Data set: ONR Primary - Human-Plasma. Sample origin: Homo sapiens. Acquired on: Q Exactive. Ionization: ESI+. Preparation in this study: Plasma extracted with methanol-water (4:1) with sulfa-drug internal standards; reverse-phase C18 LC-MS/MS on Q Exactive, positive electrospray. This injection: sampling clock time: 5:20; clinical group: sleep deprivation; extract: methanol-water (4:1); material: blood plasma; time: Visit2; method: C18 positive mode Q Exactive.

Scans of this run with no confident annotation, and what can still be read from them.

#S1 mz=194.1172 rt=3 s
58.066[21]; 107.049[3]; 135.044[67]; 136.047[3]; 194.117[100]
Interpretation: [M]+ of C11H16NO2; a weak lead is (4-carboxyphenyl)methyl-trimethylazanium, C[N+](C)(C)Cc1ccc(C(=O)O)cc1 or something close to it. Confidence 0.52.
Candidates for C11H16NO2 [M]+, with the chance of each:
(4-carboxyphenyl)methyl-trimethylazanium, C[N+](C)(C)Cc1ccc(C(=O)O)cc1 (35%)
(3-carboxyphenyl)methyl-trimethylazanium, C[N+](C)(C)Cc1cccc(C(=O)O)c1 (6%)
not listed (59%)
Peaks:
58.066 C3H8N+
135.044 C8H7O2+
194.117 C11H16NO2+ (precursor)

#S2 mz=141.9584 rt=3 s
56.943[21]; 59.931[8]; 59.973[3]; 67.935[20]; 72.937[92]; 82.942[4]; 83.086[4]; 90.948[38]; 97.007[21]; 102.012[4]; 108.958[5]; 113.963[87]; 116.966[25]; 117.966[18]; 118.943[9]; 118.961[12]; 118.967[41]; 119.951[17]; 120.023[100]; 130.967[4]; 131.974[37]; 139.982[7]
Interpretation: Reads as inorganic or metal-containing ion. Confidence 0.80.

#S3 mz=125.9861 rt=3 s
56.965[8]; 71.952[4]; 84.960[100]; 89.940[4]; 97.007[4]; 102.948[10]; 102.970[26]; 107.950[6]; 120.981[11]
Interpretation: Reads as inorganic or metal-containing ion. Confidence 0.80.

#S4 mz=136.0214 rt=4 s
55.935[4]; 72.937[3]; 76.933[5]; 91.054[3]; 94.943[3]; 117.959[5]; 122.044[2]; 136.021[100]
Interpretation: Reads as inorganic or metal-containing ion. Confidence 0.80.

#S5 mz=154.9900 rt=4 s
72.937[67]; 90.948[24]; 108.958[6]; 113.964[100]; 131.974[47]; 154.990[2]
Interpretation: Reads as inorganic or metal-containing ion. Confidence 0.80.

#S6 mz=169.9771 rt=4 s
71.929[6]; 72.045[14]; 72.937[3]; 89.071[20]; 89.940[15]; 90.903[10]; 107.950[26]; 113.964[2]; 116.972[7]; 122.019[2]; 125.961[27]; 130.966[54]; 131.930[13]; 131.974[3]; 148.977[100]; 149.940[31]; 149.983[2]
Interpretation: Reads as inorganic or metal-containing ion. Confidence 0.80.

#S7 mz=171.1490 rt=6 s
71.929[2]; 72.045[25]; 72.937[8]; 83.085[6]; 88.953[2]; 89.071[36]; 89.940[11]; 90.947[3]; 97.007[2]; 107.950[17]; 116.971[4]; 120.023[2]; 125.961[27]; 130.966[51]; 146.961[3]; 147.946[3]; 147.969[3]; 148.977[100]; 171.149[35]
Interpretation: Tentative composition C9H19N2O+. Much of the strong signal is not assigned to this ion.

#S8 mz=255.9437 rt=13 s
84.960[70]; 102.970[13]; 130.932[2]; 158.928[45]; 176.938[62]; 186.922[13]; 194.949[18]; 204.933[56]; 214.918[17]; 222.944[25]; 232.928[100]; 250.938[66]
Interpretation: Reads as inorganic or metal-containing ion. Confidence 0.80.

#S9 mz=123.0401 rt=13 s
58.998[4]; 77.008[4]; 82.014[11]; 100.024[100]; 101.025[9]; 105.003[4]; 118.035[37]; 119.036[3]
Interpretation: Probably not a sample metabolite as such: magnesium adduct ion, MgC4H7N2O+. Confidence 0.89.

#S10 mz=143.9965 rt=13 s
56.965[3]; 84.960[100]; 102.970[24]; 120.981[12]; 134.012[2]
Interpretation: Probably not a sample metabolite as such: calcium adduct ion, CaC4H5N2Na+. Confidence 0.80.

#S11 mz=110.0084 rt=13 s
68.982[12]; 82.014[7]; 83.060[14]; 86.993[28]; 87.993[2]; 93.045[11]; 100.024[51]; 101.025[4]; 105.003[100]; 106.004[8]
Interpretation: Probably not a sample metabolite as such: magnesium adduct ion, MgC3H4NO2+. Confidence 0.96.

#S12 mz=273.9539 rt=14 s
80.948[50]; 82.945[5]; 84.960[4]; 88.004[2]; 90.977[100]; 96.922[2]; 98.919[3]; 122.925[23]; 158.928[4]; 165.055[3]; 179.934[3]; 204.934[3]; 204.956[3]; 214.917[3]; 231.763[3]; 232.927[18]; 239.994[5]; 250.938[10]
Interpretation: Reads as inorganic or metal-containing ion. Confidence 0.80.

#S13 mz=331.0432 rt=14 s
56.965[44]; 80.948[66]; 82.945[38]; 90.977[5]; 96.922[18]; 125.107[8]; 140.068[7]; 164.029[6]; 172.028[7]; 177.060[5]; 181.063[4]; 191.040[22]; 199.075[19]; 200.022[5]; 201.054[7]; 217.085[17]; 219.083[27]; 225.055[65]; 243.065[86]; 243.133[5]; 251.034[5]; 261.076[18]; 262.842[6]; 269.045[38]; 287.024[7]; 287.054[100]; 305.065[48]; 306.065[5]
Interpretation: Probably not a sample metabolite as such: calcium adduct ion, CaC13H16O6Na+. Confidence 0.59.

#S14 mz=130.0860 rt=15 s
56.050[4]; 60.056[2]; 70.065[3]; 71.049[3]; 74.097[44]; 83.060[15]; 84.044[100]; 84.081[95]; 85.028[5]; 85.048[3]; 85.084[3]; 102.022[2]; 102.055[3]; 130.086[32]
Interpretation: [M+H]+ of C6H11NO2; best candidate, uncertain: Pipecolic acid, O=C(O)C1CCCCN1. Likely class: Carboxylic acids and derivatives. Confidence 0.68.
Candidates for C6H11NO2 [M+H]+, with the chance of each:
Pipecolic acid, O=C(O)C1CCCCN1 (68%)
not listed (32%)
Peaks:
74.097 C4H12N+
84.044 C4H6NO+
84.081 C5H10N+
85.028 C4H5O2+
130.086 C6H12NO2+ (precursor)

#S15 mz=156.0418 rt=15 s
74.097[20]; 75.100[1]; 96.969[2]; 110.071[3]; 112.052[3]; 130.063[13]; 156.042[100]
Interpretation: Reads as inorganic or metal-containing ion. A better scan would help confirm this. Confidence 0.78.

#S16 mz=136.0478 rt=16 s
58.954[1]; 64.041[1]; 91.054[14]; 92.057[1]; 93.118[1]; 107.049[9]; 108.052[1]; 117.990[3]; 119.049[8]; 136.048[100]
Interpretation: No confident formula. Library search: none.

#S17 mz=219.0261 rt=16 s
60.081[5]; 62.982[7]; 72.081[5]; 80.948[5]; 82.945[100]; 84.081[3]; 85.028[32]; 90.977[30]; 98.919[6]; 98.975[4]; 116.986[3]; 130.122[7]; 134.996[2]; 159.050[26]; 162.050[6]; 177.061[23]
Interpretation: Fragments with one fitting formula: 85.028 C4H5O2+. No confident formula. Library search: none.

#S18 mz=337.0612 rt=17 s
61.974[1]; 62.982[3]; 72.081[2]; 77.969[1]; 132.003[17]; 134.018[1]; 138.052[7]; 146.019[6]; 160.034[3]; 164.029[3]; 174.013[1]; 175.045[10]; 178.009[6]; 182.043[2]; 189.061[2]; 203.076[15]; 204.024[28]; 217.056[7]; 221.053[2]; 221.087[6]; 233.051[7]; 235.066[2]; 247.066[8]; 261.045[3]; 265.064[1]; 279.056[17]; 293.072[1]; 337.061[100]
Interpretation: Fragments with one fitting formula: 72.081 C4H10N+. Formula candidates: C16H14N2NaO3S+ (89% of fragment height). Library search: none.

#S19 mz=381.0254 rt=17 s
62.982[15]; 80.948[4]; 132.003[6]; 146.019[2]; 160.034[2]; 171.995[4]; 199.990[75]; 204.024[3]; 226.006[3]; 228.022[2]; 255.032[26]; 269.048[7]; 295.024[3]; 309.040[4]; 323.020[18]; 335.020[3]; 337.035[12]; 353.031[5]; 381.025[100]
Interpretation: Tentative composition C14H10ClF4N2O4+. Confidence 0.64.
Candidates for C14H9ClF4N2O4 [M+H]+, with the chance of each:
flufenpyr, Cc1c(C(F)(F)F)cnn(-c2cc(OCC(=O)O)c(Cl)cc2F)c1=O (23%)
not listed (77%)
Peaks:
226.006 C10H6ClFNO2+
255.032 C11H9ClFN2O2+
309.040 C12H10ClF4N2O+
323.020 C12H8ClF4N2O2+
335.020 C13H8ClF4N2O2+
337.035 C13H10ClF4N2O2+
353.031 C13H10ClF4N2O3+
381.025 C14H10ClF4N2O4+ (precursor)
